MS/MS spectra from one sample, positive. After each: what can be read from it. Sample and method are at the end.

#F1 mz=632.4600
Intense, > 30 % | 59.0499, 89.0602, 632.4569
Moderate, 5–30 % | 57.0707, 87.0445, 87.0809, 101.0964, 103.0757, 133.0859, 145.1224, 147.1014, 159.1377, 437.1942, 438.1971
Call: Ion C30H66NO12+, likely [M+NH4]+ of C30H62O12; structure open. Estimated probability 0.80. Observed at 2.0 min.
Fragment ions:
- 57.0707 C4H9+
- 59.0499 C3H7O+
- 87.0445 C4H7O2+
- 87.0809 C5H11O+
- 89.0602 C4H9O2+
- 101.0964 C6H13O+
- 103.0757 C5H11O2+
- 133.0859 C6H13O3+
- 145.1224 C8H17O2+
- 147.1014 C7H15O3+
- 159.1377 C9H19O2+
- 632.4569 precursor
Chance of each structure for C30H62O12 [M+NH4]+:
- CCCCOCCOCCOCCOCCOCCOCCOCCOCCOCCOCCOCCOCCCC: 48%
- not listed: 52%

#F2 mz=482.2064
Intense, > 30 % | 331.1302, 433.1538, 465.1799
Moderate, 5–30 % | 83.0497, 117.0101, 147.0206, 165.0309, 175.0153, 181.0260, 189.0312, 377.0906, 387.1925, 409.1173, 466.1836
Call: Ion formula probably C20H38NO8P2+. Observed at 2.1 min.

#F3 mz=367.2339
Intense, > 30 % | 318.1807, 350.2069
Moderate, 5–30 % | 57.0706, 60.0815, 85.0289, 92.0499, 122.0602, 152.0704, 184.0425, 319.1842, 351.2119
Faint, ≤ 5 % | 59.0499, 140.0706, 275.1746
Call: Ion C18H31N4O4+, likely [M+NH4]+ of C18H27N3O4; structure open. Observed at 2.0 min.

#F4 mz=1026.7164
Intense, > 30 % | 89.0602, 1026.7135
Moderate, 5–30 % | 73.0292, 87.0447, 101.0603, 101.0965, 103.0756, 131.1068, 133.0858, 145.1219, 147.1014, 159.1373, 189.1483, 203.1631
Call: Small ions: 133.0858 C6H13O3+, 131.1068 C7H15O2+, 103.0756 C5H11O2+, 101.0965 C6H13O+, 101.0603 C5H9O2+, 89.0602 C4H9O2+, 87.0447 C4H7O2+. No confident formula. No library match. Observed at 2.0 min.

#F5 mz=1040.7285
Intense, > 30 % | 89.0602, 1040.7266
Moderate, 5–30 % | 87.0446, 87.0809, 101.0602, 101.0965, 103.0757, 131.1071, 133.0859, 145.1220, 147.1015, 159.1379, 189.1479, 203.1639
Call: Small ions: 147.1015 C7H15O3+, 133.0859 C6H13O3+, 131.1071 C7H15O2+, 103.0757 C5H11O2+, 101.0965 C6H13O+, 101.0602 C5H9O2+, 89.0602 C4H9O2+, 87.0809 C5H11O+, 87.0446 C4H7O2+. No confident formula. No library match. Observed at 2.1 min.

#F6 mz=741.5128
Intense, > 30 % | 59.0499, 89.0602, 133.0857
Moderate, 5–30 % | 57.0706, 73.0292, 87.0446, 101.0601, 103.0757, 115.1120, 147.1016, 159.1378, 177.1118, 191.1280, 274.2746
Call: Small ions: 147.1016 C7H15O3+, 115.1120 C7H15O+, 103.0757 C5H11O2+, 101.0601 C5H9O2+, 89.0602 C4H9O2+, 87.0446 C4H7O2+. No confident formula. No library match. Observed at 2.1 min.

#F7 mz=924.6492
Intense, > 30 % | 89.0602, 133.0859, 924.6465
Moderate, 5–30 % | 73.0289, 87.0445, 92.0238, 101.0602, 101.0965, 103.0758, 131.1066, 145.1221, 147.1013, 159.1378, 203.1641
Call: Ion formula probably C44H94NO18+. Estimated probability 0.59. Observed at 2.0 min.
Fragment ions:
- 73.0289 C3H5O2+
- 87.0445 C4H7O2+
- 89.0602 C4H9O2+
- 101.0602 C5H9O2+
- 101.0965 C6H13O+
- 103.0758 C5H11O2+
- 131.1066 C7H15O2+
- 133.0859 C6H13O3+
- 145.1221 C8H17O2+
- 147.1013 C7H15O3+
- 159.1378 C9H19O2+
- 203.1641 C11H23O3+
- 924.6465 precursor

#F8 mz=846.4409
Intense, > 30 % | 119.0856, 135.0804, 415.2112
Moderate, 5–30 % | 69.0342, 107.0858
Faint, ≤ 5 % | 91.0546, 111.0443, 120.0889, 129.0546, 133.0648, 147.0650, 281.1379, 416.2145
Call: Ion formula probably C48H64NO12+. This ion alone may not settle the call. Estimated probability 0.74. Observed at 2.1 min.
Fragment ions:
- 69.0342 C4H5O+
- 107.0858 C8H11+
- 119.0856 C9H11+
- 135.0804 C9H11O+

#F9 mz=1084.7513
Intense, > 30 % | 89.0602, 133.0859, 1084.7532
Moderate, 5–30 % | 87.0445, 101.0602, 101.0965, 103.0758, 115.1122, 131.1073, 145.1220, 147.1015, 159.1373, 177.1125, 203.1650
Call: Small ions: 147.1015 C7H15O3+, 133.0859 C6H13O3+, 131.1073 C7H15O2+, 115.1122 C7H15O+, 103.0758 C5H11O2+, 101.0965 C6H13O+, 101.0602 C5H9O2+, 89.0602 C4H9O2+, 87.0445 C4H7O2+. No confident formula. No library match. Observed at 2.1 min.

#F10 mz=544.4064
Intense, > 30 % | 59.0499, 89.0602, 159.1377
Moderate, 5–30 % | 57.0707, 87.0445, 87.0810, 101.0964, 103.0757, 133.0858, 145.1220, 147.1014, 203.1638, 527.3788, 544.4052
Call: Ion formula probably C26H58NO10+. The call may need more than this one scan. Estimated probability 0.52. Observed at 2.1 min.
Fragment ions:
- 57.0707 C4H9+
- 59.0499 C3H7O+
- 87.0445 C4H7O2+
- 87.0810 C5H11O+
- 89.0602 C4H9O2+
- 101.0964 C6H13O+
- 103.0757 C5H11O2+
- 133.0858 C6H13O3+
- 145.1220 C8H17O2+
- 147.1014 C7H15O3+
- 159.1377 C9H19O2+
- 203.1638 C11H23O3+
- 527.3788 C26H55O10+
- 544.4052 precursor

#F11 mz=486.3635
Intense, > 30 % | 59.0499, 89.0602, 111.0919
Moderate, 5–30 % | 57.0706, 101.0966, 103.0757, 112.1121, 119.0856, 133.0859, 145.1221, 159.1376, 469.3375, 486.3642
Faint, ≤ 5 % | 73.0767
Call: Ion C23H52NO9+, likely [M+NH4]+ of C23H48O9; structure open. Some main peaks are unassigned, so the spectrum may be mixed. Observed at 2.1 min.

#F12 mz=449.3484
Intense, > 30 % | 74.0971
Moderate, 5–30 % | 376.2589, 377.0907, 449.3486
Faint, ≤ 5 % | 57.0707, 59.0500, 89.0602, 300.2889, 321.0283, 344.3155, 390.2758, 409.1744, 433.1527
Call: Small ions: 74.0971 C4H12N+. Tentative formulas, best first: C25H45N4O3+ 0.23. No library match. Observed at 2.1 min.

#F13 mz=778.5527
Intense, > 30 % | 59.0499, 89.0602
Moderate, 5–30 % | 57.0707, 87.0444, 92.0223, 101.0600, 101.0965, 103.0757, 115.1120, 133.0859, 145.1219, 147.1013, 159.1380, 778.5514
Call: Small ions: 159.1380 C9H19O2+, 133.0859 C6H13O3+, 115.1120 C7H15O+, 103.0757 C5H11O2+, 101.0965 C6H13O+, 101.0600 C5H9O2+, 89.0602 C4H9O2+, 87.0444 C4H7O2+. No confident formula. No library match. Observed at 2.0 min.

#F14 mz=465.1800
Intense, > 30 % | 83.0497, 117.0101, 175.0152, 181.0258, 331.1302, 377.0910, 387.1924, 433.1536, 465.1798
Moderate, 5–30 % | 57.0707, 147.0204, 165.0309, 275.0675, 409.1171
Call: Ion formula probably C20H35O8P2+. This ion alone may not settle the call. Observed at 2.1 min.

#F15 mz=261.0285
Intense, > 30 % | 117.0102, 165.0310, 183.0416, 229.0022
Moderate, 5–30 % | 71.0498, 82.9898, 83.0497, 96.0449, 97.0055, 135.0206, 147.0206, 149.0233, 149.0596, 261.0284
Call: Probably not a sample metabolite as such: calcium adduct ion, CaC8H13O7+. Estimated probability 0.67. Observed at 2.0 min.

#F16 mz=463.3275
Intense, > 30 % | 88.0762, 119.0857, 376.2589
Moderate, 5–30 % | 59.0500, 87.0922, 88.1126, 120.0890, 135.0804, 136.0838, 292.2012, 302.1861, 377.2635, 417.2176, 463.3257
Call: Small ions: 135.0804 C9H11O+, 119.0857 C9H11+, 88.1126 C5H14N+, 88.0762 C4H10NO+, 87.0922 C4H11N2+. No confident formula. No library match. Observed at 2.0 min.

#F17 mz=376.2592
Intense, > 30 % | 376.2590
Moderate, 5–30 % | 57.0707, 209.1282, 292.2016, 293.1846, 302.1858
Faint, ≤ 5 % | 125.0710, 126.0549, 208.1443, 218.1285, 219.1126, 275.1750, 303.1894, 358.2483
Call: Ion formula C21H34N3O3+; adduct and structure open. Observed at 2.0 min.

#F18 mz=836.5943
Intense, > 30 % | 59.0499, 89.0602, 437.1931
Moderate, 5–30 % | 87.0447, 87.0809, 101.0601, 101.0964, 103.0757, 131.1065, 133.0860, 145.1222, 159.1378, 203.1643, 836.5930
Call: Ion C40H86NO16+, likely [M+NH4]+ of C40H82O16; structure open. Estimated probability 0.82. Observed at 2.1 min.
Fragment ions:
- 59.0499 C3H7O+
- 87.0447 C4H7O2+
- 87.0809 C5H11O+
- 89.0602 C4H9O2+
- 101.0601 C5H9O2+
- 101.0964 C6H13O+
- 103.0757 C5H11O2+
- 131.1065 C7H15O2+
- 133.0860 C6H13O3+
- 145.1222 C8H17O2+
- 159.1378 C9H19O2+
- 203.1643 C11H23O3+
- 836.5930 precursor

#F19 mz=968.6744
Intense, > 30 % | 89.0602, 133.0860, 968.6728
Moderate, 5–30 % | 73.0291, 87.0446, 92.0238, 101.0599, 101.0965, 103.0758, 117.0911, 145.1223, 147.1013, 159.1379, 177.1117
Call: Ion formula probably C46H98NO19+. Estimated probability 0.61. Observed at 2.0 min.
Fragment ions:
- 73.0291 C3H5O2+
- 87.0446 C4H7O2+
- 89.0602 C4H9O2+
- 101.0599 C5H9O2+
- 101.0965 C6H13O+
- 103.0758 C5H11O2+
- 117.0911 C6H13O2+
- 133.0860 C6H13O3+
- 145.1223 C8H17O2+
- 147.1013 C7H15O3+
- 159.1379 C9H19O2+
- 177.1117 C8H17O4+
- 968.6728 precursor

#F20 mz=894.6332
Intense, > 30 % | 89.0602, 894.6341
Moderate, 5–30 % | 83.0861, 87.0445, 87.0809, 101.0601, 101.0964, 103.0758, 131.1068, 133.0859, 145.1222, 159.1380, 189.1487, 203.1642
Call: Ion formula probably C43H92NO17+. Estimated probability 0.57. Observed at 2.1 min.
Fragment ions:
- 83.0861 C6H11+
- 87.0445 C4H7O2+
- 87.0809 C5H11O+
- 89.0602 C4H9O2+
- 101.0601 C5H9O2+
- 101.0964 C6H13O+
- 103.0758 C5H11O2+
- 131.1068 C7H15O2+
- 133.0859 C6H13O3+
- 145.1222 C8H17O2+
- 159.1380 C9H19O2+
- 189.1487 C10H21O3+
- 203.1642 C11H23O3+
- 894.6341 precursor

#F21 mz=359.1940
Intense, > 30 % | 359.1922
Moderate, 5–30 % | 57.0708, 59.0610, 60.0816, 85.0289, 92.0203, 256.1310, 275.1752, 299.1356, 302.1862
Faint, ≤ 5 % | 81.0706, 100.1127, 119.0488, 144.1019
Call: Small ions: 144.1019 C7H14NO2+, 100.1127 C6H14N+, 85.0289 C4H5O2+, 81.0706 C6H9+, 59.0610 C2H7N2+. No confident formula. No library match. Observed at 2.0 min.

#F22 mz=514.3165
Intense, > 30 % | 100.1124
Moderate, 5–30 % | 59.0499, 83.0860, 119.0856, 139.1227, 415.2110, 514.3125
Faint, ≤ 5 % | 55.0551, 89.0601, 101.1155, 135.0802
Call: Ion formula probably C30H44NO6+. Estimated probability 0.81. Observed at 2.1 min.
Fragment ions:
- 59.0499 C3H7O+
- 83.0860 C6H11+
- 100.1124 C6H14N+
- 119.0856 C9H11+
- 514.3125 precursor

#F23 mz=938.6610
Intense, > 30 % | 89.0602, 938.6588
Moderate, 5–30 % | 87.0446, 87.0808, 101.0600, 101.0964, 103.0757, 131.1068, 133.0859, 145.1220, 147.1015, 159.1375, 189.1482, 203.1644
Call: Ion formula probably C45H96NO18+. Estimated probability 0.56. Observed at 2.0 min.
Fragment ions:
- 87.0446 C4H7O2+
- 87.0808 C5H11O+
- 89.0602 C4H9O2+
- 101.0600 C5H9O2+
- 101.0964 C6H13O+
- 103.0757 C5H11O2+
- 131.1068 C7H15O2+
- 133.0859 C6H13O3+
- 145.1220 C8H17O2+
- 147.1015 C7H15O3+
- 159.1375 C9H19O2+
- 189.1482 C10H21O3+
- 203.1644 C11H23O3+
- 938.6588 precursor

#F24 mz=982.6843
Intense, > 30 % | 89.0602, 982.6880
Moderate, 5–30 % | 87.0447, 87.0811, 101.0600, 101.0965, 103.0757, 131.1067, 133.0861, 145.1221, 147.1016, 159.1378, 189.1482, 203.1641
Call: Small ions: 147.1016 C7H15O3+, 133.0861 C6H13O3+, 131.1067 C7H15O2+, 103.0757 C5H11O2+, 101.0965 C6H13O+, 101.0600 C5H9O2+, 89.0602 C4H9O2+, 87.0811 C5H11O+, 87.0447 C4H7O2+. No confident formula. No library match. Observed at 2.0 min.

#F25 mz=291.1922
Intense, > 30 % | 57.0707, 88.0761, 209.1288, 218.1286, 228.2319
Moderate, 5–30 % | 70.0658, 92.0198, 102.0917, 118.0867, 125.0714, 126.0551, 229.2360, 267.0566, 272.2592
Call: Small ions: 118.0867 C5H12NO2+, 102.0917 C5H12NO+, 88.0761 C4H10NO+, 70.0658 C4H8N+. No confident formula. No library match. Observed at 2.0 min.

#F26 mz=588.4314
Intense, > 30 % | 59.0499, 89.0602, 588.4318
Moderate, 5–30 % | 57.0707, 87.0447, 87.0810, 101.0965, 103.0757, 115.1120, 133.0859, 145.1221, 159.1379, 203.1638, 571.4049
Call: Ion C28H62NO11+, likely [M+NH4]+ of C28H58O11; structure open. Estimated probability 0.81. Observed at 2.1 min.
Fragment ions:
- 57.0707 C4H9+
- 59.0499 C3H7O+
- 87.0447 C4H7O2+
- 87.0810 C5H11O+
- 89.0602 C4H9O2+
- 101.0965 C6H13O+
- 103.0757 C5H11O2+
- 115.1120 C7H15O+
- 133.0859 C6H13O3+
- 145.1221 C8H17O2+
- 159.1379 C9H19O2+
- 203.1638 C11H23O3+
- 588.4318 precursor
Chance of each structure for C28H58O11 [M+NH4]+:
- CCCCOCCOCCOCCOCCOCCOCCOCCOCCOCCOCCOCCCC: 22%
- not listed: 78%

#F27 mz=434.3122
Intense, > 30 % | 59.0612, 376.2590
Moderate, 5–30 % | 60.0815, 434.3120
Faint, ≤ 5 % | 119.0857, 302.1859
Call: Ion formula probably C23H40N5O3+. This ion alone may not settle the call. Estimated probability 0.52. Observed at 2.0 min.
Fragment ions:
- 59.0612 C2H7N2+
- 60.0815 C3H10N+
- 434.3120 precursor

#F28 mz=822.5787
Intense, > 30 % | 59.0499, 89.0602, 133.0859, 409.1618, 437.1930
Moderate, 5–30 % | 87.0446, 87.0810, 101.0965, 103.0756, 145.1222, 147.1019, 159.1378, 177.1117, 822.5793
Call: Small ions: 147.1019 C7H15O3+, 145.1222 C8H17O2+, 133.0859 C6H13O3+, 103.0756 C5H11O2+, 101.0965 C6H13O+, 89.0602 C4H9O2+, 87.0810 C5H11O+, 87.0446 C4H7O2+. No confident formula. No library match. Observed at 2.0 min.

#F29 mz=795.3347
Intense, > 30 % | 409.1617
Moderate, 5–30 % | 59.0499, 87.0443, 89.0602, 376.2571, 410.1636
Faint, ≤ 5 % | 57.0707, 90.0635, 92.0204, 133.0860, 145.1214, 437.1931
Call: Ion formula C44H52NaO12+; adduct and structure open. Observed at 2.0 min.

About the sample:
Organism: Homo sapiens
Instrument: Q-Exactive MS
Study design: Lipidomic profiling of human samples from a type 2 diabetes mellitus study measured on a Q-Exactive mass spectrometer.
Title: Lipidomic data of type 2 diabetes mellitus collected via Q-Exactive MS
Keywords: metabolomics
